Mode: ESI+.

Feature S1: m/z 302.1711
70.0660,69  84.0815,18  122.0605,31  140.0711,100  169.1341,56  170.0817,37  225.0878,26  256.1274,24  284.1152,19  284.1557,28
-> By mass alone: 170.0817 C8H12NO3+, 169.1341 C9H17N2O+, 140.0711 C7H10NO2+, 122.0605 C7H8NO+, 84.0815 C5H10N+, 70.0660 C4H8N+. Often a marker: 84.0815 (lysine or pipecolate immonium), 70.0660 (proline immonium); isomers are possible. Tentative formulas, best first: C13H24N3O5+, score 0.33. RT = 3.7 min

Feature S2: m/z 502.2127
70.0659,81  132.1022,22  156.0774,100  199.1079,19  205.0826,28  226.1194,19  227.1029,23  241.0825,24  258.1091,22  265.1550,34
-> By mass alone: 156.0774 C6H10N3O2+, 132.1022 C6H14NO2+, 70.0659 C4H8N+. Often a marker: 70.0659 (proline immonium); isomers are possible. RT = 3.7 min

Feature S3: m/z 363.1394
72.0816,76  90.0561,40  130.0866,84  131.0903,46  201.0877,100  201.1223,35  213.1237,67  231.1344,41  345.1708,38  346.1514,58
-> Best ion formula, uncertain: C14H23N2O9+. RT = 3.7 min.
Peak formulas, by exact mass: 72.0816 = C4H10N+ | 90.0561 = C3H8NO2+ | 130.0866 = C6H12NO2+ | 201.0877 = C8H13N2O4+ | 213.1237 = C10H17N2O3+ | 231.1344 = C10H19N2O4+

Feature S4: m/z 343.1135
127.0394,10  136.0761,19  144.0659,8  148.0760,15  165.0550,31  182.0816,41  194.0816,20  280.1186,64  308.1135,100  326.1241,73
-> By mass alone: 148.0760 C9H10NO+, 144.0659 C6H10NO3+, 136.0761 C8H10NO+, 127.0394 C6H7O3+. Often a marker: 136.0761 (tyrosine immonium); isomers are possible. RT = 3.7 min

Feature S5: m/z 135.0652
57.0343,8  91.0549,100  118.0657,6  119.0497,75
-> Best ion formula, uncertain: C5H11O4+. This ion alone may not settle the call. Much of the strong signal is not assigned to this ion. RT = 3.7 min

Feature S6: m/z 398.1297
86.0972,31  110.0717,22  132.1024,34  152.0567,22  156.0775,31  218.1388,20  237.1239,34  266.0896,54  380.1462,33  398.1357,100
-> Precursor loses C5H8O4 to 266.0896. By mass alone: 156.0775 C6H10N3O2+, 132.1024 C6H14NO2+, 110.0717 C5H8N3+, 86.0972 C5H12N+. Often a marker: 110.0717 (histidine immonium), 86.0972 (leucine or isoleucine immonium); isomers are possible. RT = 3.7 min

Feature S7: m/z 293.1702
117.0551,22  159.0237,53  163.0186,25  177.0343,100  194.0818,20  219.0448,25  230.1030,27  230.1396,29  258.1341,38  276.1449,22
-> Ion C12H25N2O6+, likely [M+NH4]+ of C12H21NO6; structure open. Much of the strong signal is not assigned to this ion. RT = 3.7 min

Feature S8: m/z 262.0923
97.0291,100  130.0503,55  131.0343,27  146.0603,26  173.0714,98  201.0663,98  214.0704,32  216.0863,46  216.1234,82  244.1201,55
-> Precursor loses C5H8O4 to 130.0503. By mass alone: 131.0343 C5H7O4+, 130.0503 C5H8NO3+, 97.0291 C5H5O2+. RT = 3.7 min

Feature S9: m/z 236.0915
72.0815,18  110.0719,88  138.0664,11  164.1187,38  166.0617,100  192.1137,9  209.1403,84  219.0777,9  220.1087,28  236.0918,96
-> Ion formula C12H14NO4+; adduct and structure open. This ion alone may not settle the call. RT = 3.7 min

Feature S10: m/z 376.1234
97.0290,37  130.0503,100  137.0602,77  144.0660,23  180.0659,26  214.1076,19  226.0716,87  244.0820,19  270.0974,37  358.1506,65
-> Precursor loses C5H8O4 to 244.0820. By mass alone: 144.0660 C6H10NO3+, 130.0503 C5H8NO3+, 97.0290 C5H5O2+. RT = 3.7 min

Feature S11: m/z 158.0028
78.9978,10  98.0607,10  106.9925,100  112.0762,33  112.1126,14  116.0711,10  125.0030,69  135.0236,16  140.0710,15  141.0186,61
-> Unassigned. RT = 3.7 min

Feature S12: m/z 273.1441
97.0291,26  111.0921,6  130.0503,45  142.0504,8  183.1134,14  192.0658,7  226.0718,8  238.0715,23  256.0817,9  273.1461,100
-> Best ion formula, uncertain: C12H21N2O5+. This ion alone may not settle the call. RT = 3.7 min.
Peak formulas, by exact mass: 97.0291 = C5H5O2+ | 111.0921 = C6H11N2+ | 130.0503 = C5H8NO3+ | 142.0504 = C6H8NO3+ | 183.1134 = C9H15N2O2+ loss of C3H6O3 | 192.0658 = C10H10NO3+ loss of C2H11NO2 | 273.1461 = C12H21N2O5+ (precursor)

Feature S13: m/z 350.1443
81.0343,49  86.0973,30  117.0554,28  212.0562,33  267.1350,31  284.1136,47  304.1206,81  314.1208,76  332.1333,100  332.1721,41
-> Best ion formula, uncertain: C14H24NO9+. This ion alone may not settle the call. RT = 3.8 min.
Peak formulas, by exact mass: 81.0343 = C5H5O+ | 86.0973 = C5H12N+ | 117.0554 = C5H9O3+ | 284.1136 = C13H18NO6+ loss of CH6O3

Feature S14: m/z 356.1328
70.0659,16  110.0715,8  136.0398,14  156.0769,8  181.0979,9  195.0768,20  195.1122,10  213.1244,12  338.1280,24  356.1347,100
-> Best ion formula, uncertain: C14H23NNaO8+. This ion alone may not settle the call. RT = 3.8 min

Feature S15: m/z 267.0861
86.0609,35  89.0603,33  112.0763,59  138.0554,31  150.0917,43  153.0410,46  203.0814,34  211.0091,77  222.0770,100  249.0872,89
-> By mass alone: 138.0554 C7H8NO2+, 112.0763 C6H10NO+, 89.0603 C4H9O2+, 86.0609 C4H8NO+. Often a marker: 89.0603 (polyethylene glycol unit); isomers are possible. RT = 3.8 min

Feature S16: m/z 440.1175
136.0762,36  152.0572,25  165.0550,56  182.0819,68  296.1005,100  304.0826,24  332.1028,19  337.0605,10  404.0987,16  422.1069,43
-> Precursor loses 2 H2O to 404.0987. By mass alone: 136.0762 C8H10NO+. Often a marker: 136.0762 (tyrosine immonium); isomers are possible. RT = 3.8 min

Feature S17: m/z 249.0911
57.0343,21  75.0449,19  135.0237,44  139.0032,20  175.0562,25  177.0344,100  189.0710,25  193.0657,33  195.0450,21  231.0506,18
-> Precursor loses C2H4O2 to 189.0710. Tentative formulas, best first: C17H13O2+, score 0.77. Assuming C17H13O2+: fragments: 195.0450 C13H7O2+, 193.0657 C14H9O+, 189.0710 C15H9+, 57.0343 C3H5O+. RT = 3.8 min

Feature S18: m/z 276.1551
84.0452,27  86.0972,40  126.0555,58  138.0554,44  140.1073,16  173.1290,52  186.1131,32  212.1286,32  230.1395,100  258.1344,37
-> Tentative formulas, best first: C11H22N3O5+, score 0.58. The first would be C11H21N3O5 as [M+H]+. Assuming C11H22N3O5+: fragments: 186.1131 C9H16NO3+, 173.1290 C8H17N2O2+, 140.1073 C8H14NO+, 138.0554 C7H8NO2+, 126.0555 C6H8NO2+, 86.0972 C5H12N+, 84.0452 C4H6NO+. RT = 3.8 min

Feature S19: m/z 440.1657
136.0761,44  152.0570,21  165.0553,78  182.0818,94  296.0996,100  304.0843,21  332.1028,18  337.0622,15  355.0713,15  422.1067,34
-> Ion C19H26N3O9+, likely [M+H]+ of C19H25N3O9; structure open. RT = 3.8 min.
Peak formulas, by exact mass: 136.0761 = C8H10NO+ | 152.0570 = C4H10NO5+ | 165.0553 = C9H9O3+ | 182.0818 = C9H12NO3+ | 296.0996 = C10H18NO9+ | 332.1028 = C16H16N2O6+•

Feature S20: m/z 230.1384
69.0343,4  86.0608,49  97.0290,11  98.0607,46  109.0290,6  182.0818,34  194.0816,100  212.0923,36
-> Ion formula C11H20NO4+; adduct and structure open. RT = 3.8 min.
Peak formulas, by exact mass: 69.0343 = C4H5O+ | 86.0608 = C4H8NO+ | 97.0290 = C5H5O2+ | 98.0607 = C5H8NO+ | 109.0290 = C6H5O2+ | 182.0818 = C9H12NO3+ loss of C2H8O

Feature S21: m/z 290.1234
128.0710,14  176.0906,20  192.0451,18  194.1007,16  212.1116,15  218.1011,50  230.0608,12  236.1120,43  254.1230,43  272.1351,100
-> Best ion formula, uncertain: C12H20NO7+. RT = 3.8 min

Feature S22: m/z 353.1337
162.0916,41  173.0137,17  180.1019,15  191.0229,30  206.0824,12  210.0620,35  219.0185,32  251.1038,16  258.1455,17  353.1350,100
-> By mass alone: 162.0916 C10H12NO+. RT = 3.8 min

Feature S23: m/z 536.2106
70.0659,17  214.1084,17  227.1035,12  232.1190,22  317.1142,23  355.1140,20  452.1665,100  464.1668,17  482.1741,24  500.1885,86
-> By mass alone: 70.0659 C4H8N+. Often a marker: 70.0659 (proline immonium); isomers are possible. RT = 3.8 min

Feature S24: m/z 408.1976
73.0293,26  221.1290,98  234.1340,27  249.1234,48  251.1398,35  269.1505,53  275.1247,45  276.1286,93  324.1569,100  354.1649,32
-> Unassigned. RT = 3.8 min

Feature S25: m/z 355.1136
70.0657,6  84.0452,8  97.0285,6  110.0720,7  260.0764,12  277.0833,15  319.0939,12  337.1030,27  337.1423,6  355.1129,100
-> Precursor loses 2 H2O to 319.0939. By mass alone: 110.0720 C5H8N3+, 97.0285 C5H5O2+, 84.0452 C4H6NO+, 70.0657 C4H8N+. Often a marker: 110.0720 (histidine immonium), 84.0452 (glutamate or glutamine fragment), 70.0657 (proline immonium); isomers are possible. RT = 3.8 min

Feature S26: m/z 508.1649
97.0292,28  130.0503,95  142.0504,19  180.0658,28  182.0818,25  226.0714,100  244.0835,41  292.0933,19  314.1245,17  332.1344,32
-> Best ion formula, uncertain: C20H30NO14+. RT = 3.8 min.
Peak formulas, by exact mass: 97.0292 = C5H5O2+ | 130.0503 = C5H8NO3+ | 142.0504 = C6H8NO3+ | 180.0658 = C9H10NO3+ | 182.0818 = C9H12NO3+ | 226.0714 = C10H12NO5+ | 244.0835 = C10H14NO6+ | 314.1245 = C14H20NO7+ | 332.1344 = C14H22NO8+

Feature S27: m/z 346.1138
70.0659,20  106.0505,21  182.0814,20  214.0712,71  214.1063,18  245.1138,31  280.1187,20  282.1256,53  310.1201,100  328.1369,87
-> Likely calcium adduct ion: CaC17H24NO2S+. RT = 3.8 min

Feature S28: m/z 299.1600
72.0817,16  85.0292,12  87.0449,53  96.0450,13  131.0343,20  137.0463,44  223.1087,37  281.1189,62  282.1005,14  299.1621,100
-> Ion formula C14H23N2O5+; adduct and structure open. A better scan would help confirm this. RT = 3.8 min.
Peak formulas, by exact mass: 72.0817 = C4H10N+ | 85.0292 = C4H5O2+ | 87.0449 = C4H7O2+ | 96.0450 = C5H6NO+ | 131.0343 = C5H7O4+ | 223.1087 = C11H15N2O3+ loss of C3H8O2 | 299.1621 = C14H23N2O5+ (precursor)

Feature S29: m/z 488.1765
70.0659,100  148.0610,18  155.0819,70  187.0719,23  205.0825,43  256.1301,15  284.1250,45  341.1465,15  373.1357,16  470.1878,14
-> By mass alone: 155.0819 C7H11N2O2+, 148.0610 C5H10NO4+, 70.0659 C4H8N+. Often a marker: 70.0659 (proline immonium); isomers are possible. RT = 3.8 min

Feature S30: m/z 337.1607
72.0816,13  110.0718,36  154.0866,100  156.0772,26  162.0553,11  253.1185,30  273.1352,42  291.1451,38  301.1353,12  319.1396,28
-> Ion C13H25N2O8+, likely [M+H]+ of C13H24N2O8; structure open. RT = 3.8 min

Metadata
Source given for the study: cereal vinegar sediment (food)
Instrument: Q Exactive HF-X
Run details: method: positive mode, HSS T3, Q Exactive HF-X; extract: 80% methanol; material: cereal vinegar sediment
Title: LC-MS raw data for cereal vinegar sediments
